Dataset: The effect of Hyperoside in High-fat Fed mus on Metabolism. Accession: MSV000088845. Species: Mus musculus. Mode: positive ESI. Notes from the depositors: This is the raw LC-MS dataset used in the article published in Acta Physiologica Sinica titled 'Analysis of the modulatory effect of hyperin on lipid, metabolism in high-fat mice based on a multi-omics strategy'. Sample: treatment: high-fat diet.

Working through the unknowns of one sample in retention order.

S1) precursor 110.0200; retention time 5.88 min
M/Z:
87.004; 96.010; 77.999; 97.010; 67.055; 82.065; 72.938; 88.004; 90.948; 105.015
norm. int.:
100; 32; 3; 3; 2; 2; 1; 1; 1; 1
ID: Likely magnesium adduct ion: MgC2H4N3O+. (p = 0.92)

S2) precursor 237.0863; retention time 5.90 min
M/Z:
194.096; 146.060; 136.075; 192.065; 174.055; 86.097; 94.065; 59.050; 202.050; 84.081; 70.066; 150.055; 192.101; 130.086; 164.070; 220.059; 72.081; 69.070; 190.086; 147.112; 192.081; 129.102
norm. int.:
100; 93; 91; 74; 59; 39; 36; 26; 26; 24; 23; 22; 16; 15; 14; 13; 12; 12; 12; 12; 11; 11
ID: The ion is C11H13N2O4+. Likely class: Organooxygen compounds. (p = 1.00).
Peaks: 59.050 = C3H7O+; 69.070 = C5H9+; 70.066 = C4H8N+; 84.081 = C5H10N+; 94.065 = C6H8N+; 136.075 = C8H10NO+; 146.060 = C9H8NO+ loss of C2H5NO3; 150.055 = C8H8NO2+ loss of C3H5NO2; 164.070 = C9H10NO2+ loss of C2H3NO2; 174.055 = C10H8NO2+ loss of CH5NO2; 192.065 = C10H10NO3+ loss of CH3NO; 202.050 = C11H8NO3+ loss of H2O + NH3

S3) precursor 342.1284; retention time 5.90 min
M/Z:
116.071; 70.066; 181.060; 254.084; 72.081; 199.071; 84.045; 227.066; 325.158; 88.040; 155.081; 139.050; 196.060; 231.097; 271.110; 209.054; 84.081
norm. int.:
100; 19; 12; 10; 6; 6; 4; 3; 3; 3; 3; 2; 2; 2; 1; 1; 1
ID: Ion C14H20N3O7+, likely [M+H]+ of C14H19N3O7; structure open. (p = 0.89).
Peaks: 70.066 = C4H8N+; 72.081 = C4H10N+; 116.071 = C5H10NO2+; 181.060 = C8H9N2O3+; 199.071 = C8H11N2O4+
Chance of each structure: 21% O=C(O)CC(NC(=O)C1CCC(=O)N1)C(=O)N1CCCC1C(=O)O as [M+H]+ (in silico); 3% Glu-Asp-Pro, NC(CCC(=O)O)C(=O)NC(CC(=O)O)C(=O)N1CCCC1C(=O)O as [M+H-H2O]+; 76% not listed

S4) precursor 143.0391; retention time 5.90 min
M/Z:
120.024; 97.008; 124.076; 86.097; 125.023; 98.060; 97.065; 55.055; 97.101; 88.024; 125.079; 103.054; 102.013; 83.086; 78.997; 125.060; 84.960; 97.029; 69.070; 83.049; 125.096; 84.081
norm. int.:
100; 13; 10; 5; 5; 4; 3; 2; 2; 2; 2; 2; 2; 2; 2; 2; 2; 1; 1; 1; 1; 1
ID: No annotation.

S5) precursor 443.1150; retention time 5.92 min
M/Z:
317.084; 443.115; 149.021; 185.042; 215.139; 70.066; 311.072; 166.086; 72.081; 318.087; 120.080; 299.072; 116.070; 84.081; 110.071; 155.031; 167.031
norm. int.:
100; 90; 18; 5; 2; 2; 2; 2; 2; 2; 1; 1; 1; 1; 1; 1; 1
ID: Likely Cc1occc(=O)c1OC1OC(COC2OCC(O)(CO)C2O)C(O)C(O)C1O or a close isomer (C17H24O12, [M+Na]+). (p = 0.80).
Peaks: 149.021 = C6H6NaO3+; 185.042 = C6H10NaO5+; 317.084 = C11H18NaO9+; 443.115 = C17H24NaO12+ precursor
Chance of each structure for C17H24O12 [M+Na]+: 12% Cc1occc(=O)c1OC1OC(COC2OCC(O)(CO)C2O)C(O)C(O)C1O; 12% Cc1occc(=O)c1OC1OC(COC2OCC(O)C(O)C2O)C(O)C(O)C1O; 76% not listed

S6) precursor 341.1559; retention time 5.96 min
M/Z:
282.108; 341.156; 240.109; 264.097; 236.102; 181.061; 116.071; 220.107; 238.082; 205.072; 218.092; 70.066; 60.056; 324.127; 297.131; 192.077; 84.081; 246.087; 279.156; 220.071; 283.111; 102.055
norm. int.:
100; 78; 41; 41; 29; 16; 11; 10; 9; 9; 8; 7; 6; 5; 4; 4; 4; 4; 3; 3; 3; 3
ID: Tentative composition C15H26NaO7+. This spectrum alone may not be enough to confirm it. (p = 0.59).
Peaks: 297.131 = C13H22NaO6+ loss of C2H4O; 341.156 = C15H26NaO7+ precursor

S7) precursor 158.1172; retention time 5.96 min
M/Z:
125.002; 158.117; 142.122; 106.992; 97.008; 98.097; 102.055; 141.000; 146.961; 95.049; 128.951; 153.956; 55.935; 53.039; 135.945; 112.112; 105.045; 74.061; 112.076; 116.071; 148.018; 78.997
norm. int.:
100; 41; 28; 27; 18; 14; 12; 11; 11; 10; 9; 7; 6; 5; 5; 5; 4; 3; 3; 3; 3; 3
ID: Tentative composition C8H16NO2+. Much of the strong signal is not assigned to this ion.

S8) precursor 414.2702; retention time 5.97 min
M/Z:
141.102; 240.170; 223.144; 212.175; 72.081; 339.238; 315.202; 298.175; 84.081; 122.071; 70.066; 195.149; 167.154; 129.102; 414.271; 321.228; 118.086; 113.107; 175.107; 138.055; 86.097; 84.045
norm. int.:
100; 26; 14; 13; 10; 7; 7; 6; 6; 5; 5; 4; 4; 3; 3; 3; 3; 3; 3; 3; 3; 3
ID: Ion C19H36N5O5+, likely [M+H]+ of C19H35N5O5; structure open. (p = 0.73).
Peaks: 70.066 = C4H8N+; 72.081 = C4H10N+; 84.081 = C5H10N+; 122.071 = C6H8N3+; 141.102 = C7H13N2O+; 167.154 = C10H19N2+; 195.149 = C11H19N2O+; 212.175 = C11H22N3O+; 223.144 = C12H19N2O2+; 240.170 = C12H22N3O2+; 298.175 = C14H24N3O4+; 315.202 = C14H27N4O4+ loss of C5H9NO; 339.238 = C17H31N4O3+ loss of C2H5NO2; 414.271 = C19H36N5O5+ precursor

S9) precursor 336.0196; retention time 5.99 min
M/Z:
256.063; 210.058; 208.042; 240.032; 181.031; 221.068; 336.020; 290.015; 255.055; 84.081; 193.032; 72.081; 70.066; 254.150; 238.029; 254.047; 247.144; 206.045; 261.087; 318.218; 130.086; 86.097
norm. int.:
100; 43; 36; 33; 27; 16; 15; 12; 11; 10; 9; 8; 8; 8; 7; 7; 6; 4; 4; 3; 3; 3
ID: Formula candidates: C11H14NO7S2+ (score 0.81, explains 77%). If right, neutral C11H13NO7S2, [M+H]+. If C11H14NO7S2+: peaks explained: 290.015 C10H12NO5S2+, 256.063 C11H14NO4S+, 240.032 C10H10NO4S+, 210.058 C10H12NO2S+, 208.042 C10H10NO2S+, 206.045 C10H8NO4+, 193.032 C10H9O2S+, 181.031 C9H9O2S+, 84.081 C5H10N+, 72.081 C4H10N+, 70.066 C4H8N+. Mass differences fit CH2O2 to 290.015, SO3 to 256.063.

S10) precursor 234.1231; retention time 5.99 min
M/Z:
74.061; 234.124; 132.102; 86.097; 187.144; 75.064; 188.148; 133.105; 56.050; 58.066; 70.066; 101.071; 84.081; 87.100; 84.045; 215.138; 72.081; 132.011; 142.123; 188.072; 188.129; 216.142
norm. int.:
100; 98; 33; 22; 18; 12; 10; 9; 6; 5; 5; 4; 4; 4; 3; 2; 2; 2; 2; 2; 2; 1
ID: Tentative composition C12H16N3O2+. This spectrum alone may not be enough to confirm it. (p = 0.83).
Peaks: 56.050 = C3H6N+; 58.066 = C3H8N+; 70.066 = C4H8N+; 74.061 = C3H8NO+; 86.097 = C5H12N+; 234.124 = C12H16N3O2+ precursor

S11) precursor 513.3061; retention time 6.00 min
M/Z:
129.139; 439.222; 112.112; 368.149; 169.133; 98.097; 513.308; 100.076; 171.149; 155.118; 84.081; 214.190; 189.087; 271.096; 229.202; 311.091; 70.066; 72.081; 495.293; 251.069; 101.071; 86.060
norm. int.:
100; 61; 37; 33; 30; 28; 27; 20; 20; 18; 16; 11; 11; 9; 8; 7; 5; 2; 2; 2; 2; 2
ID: Formula candidates: C28H41N4O5+ (score 0.47, explains 83%). Small ions: 171.149 C9H19N2O+, 169.133 C9H17N2O+, 155.118 C8H15N2O+, 129.139 C7H17N2+, 112.112 C7H14N+, 100.076 C5H10NO+, 98.097 C6H12N+.

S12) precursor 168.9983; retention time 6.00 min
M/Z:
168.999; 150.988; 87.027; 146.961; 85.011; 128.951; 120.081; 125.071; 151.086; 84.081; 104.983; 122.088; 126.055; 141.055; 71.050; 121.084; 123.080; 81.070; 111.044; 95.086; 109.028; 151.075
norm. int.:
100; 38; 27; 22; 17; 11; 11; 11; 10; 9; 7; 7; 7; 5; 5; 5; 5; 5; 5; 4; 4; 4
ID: Mass differences fit H2O to 150.988, CH2O2 + H2O to 104.983.

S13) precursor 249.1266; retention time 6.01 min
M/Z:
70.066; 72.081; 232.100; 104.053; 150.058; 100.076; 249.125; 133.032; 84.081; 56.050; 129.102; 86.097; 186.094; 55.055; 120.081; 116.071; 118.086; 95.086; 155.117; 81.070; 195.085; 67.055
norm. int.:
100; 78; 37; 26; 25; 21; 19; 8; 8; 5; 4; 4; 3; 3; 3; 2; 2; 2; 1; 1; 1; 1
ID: Likely CSCCC(NC(=O)C(N)C(C)C)C(=O)O or a close isomer (C10H20N2O3S, [M+H]+). Likely class: Carboxylic acids and derivatives. (p = 0.71).
Peaks: 56.050 = C3H6N+; 70.066 = C4H8N+; 72.081 = C4H10N+; 84.081 = C5H10N+; 100.076 = C5H10NO+; 104.053 = C4H10NS+; 133.032 = C5H9O2S+; 150.058 = C5H12NO2S+ loss of C5H9NO; 232.100 = C10H18NO3S+ loss of NH3; 249.125 = C10H21N2O3S+ precursor
Chance of each structure for C10H20N2O3S [M+H]+: 71% CSCCC(NC(=O)C(N)C(C)C)C(=O)O; 29% not listed

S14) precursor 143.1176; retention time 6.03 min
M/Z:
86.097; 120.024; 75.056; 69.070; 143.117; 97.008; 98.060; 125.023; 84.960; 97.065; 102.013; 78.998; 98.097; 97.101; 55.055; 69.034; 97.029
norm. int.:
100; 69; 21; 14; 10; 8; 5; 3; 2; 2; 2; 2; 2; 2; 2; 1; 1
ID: Tentative composition C7H15N2O+. Likely class: Carboxylic acids and derivatives. (p = 0.78).
Peaks: 69.070 = C5H9+ loss of C2H6N2O; 75.056 = C2H7N2O+ loss of C5H8; 86.097 = C5H12N+ loss of C2H3NO; 98.060 = C5H8NO+ loss of C2H7N; 143.117 = C7H15N2O+ precursor

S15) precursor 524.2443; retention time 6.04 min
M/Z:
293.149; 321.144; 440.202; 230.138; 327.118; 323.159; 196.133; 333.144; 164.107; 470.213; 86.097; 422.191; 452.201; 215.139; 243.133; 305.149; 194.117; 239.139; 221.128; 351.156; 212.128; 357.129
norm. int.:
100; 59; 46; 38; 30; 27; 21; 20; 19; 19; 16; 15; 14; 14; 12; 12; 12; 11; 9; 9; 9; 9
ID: Mass differences fit 3 H2O to 470.213. Small ions: 164.107 C10H14NO+, 86.097 C5H12N+.

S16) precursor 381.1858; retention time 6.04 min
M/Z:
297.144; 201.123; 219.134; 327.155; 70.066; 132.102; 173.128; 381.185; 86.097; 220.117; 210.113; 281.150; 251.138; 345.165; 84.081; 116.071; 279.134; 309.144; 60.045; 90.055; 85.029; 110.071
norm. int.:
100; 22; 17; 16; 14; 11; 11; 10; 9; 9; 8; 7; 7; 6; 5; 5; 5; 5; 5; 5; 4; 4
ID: Ion C15H29N2O9+, likely [M+H]+ of C15H28N2O9; structure open. Likely class: Carboxylic acids and derivatives. (p = 0.89).
Peaks: 60.045 = C2H6NO+; 70.066 = C4H8N+; 84.081 = C5H10N+; 86.097 = C5H12N+; 90.055 = C3H8NO2+; 116.071 = C5H10NO2+; 132.102 = C6H14NO2+; 173.128 = C8H17N2O2+; 201.123 = C9H17N2O3+; 219.134 = C9H19N2O4+; 220.117 = C9H18NO5+; 251.138 = C13H19N2O3+; 279.134 = C14H19N2O4+; 281.150 = C14H21N2O4+; 297.144 = C14H21N2O5+ loss of CH8O4; 309.144 = C15H21N2O5+ loss of H8O4; 327.155 = C15H23N2O6+ loss of 3 H2O; 345.165 = C15H25N2O7+ loss of 2 H2O; 381.185 = C15H29N2O9+ precursor

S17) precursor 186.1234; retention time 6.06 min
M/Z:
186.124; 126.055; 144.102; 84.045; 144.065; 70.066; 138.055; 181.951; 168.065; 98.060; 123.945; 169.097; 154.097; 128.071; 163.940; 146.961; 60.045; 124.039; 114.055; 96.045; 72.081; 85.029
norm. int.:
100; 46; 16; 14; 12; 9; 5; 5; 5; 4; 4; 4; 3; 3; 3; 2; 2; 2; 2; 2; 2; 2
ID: Tentative composition C8H16N3O2+. (p = 0.70).
Peaks: 60.045 = C2H6NO+; 70.066 = C4H8N+; 84.045 = C4H6NO+; 96.045 = C5H6NO+ loss of C3H10N2O; 98.060 = C5H8NO+ loss of C3H8N2O; 114.055 = C5H8NO2+ loss of C3H8N2; 126.055 = C6H8NO2+ loss of C2H8N2; 128.071 = C6H10NO2+ loss of C2H6N2; 144.102 = C7H14NO2+ loss of CH2N2; 154.097 = C7H12N3O+ loss of CH4O; 169.097 = C8H13N2O2+ loss of NH3; 186.124 = C8H16N3O2+ precursor

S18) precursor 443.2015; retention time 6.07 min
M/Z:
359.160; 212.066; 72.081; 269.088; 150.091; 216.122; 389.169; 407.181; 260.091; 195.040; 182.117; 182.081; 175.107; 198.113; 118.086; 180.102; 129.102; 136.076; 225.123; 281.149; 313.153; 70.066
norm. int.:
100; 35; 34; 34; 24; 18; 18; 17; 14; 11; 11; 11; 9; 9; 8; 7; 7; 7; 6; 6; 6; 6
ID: Ion C20H31N2O9+, likely [M+H]+ of C20H30N2O9; structure open. Likely class: Carboxylic acids and derivatives. (p = 0.80).
Peaks: 70.066 = C4H8N+; 72.081 = C4H10N+; 118.086 = C5H12NO2+; 129.102 = C6H13N2O+; 136.076 = C8H10NO+; 150.091 = C9H12NO+; 175.107 = C7H15N2O3+; 180.102 = C10H14NO2+; 182.081 = C9H12NO3+; 182.117 = C10H16NO2+; 195.040 = C8H7N2O4+; 198.113 = C10H16NO3+; 216.122 = C10H18NO4+; 225.123 = C11H17N2O3+; 281.149 = C14H21N2O4+; 359.160 = C19H23N2O5+ loss of CH8O4; 389.169 = C20H25N2O6+ loss of 3 H2O; 407.181 = C20H27N2O7+ loss of 2 H2O
Chance of each structure for C20H30N2O9 [M+H]+: 10% CC(C)C(NCC1(O)OCC(O)C(O)C1O)C(=O)NC(Cc1ccc(O)cc1)C(=O)O; 6% CC(C)C(NCC(=O)C(O)C(O)C(O)CO)C(=O)NC(Cc1ccc(O)cc1)C(=O)O (in silico); 84% not listed

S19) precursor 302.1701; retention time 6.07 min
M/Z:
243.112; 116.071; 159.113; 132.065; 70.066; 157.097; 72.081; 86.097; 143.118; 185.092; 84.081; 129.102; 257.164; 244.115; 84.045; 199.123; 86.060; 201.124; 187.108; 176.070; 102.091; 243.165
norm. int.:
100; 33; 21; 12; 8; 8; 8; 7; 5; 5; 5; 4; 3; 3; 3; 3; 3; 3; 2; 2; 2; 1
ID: The ion is C13H24N3O5+. This ion alone may not settle the call.

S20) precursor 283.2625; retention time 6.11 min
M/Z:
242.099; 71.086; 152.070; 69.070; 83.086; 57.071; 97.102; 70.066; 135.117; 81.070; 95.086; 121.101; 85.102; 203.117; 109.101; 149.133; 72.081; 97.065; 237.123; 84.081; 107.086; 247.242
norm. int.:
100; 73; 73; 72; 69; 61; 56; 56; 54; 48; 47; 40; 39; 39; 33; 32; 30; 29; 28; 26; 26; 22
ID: Mass differences fit 2 H2O to 247.242. Small ions: 109.101 C8H13+, 97.102 C7H13+, 97.065 C6H9O+, 95.086 C7H11+, 85.102 C6H13+, 83.086 C6H11+, 81.070 C6H9+, 72.081 C4H10N+.

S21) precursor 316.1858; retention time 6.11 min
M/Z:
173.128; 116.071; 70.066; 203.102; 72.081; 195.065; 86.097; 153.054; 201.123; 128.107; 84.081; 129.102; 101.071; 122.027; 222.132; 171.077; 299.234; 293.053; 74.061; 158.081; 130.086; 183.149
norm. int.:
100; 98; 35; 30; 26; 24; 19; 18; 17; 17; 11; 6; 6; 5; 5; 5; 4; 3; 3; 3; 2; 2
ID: Ion C14H26N3O5+, likely [M+H]+ of C14H25N3O5; structure open. Likely class: Carboxylic acids and derivatives. (p = 0.94).
Peaks: 70.066 = C4H8N+; 72.081 = C4H10N+; 84.081 = C5H10N+; 86.097 = C5H12N+; 101.071 = C4H9N2O+; 116.071 = C5H10NO2+; 128.107 = C7H14NO+; 129.102 = C6H13N2O+; 153.054 = C8H9O3+; 171.077 = C7H11N2O3+; 173.128 = C8H17N2O2+; 201.123 = C9H17N2O3+; 203.102 = C8H15N2O4+
Chance of each structure for C14H25N3O5 [M+H]+: 22% Ser-Ile-Pro, CCC(C)C(NC(=O)C(N)CO)C(=O)N1CCCC1C(=O)O; 17% Ser-Leu-Pro, CC(C)CC(NC(=O)C(N)CO)C(=O)N1CCCC1C(=O)O; 61% not listed

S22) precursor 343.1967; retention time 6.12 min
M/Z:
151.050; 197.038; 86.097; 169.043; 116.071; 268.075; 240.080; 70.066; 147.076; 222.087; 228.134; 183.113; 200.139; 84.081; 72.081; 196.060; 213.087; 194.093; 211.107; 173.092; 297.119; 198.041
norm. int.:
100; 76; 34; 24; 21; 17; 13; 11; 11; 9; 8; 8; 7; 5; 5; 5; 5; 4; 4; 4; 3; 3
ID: Small ions: 147.076 C5H11N2O3+, 116.071 C5H10NO2+, 86.097 C5H12N+, 72.081 C4H10N+. Commonly read as 86.097 (leucine or isoleucine immonium), though other structures fit.
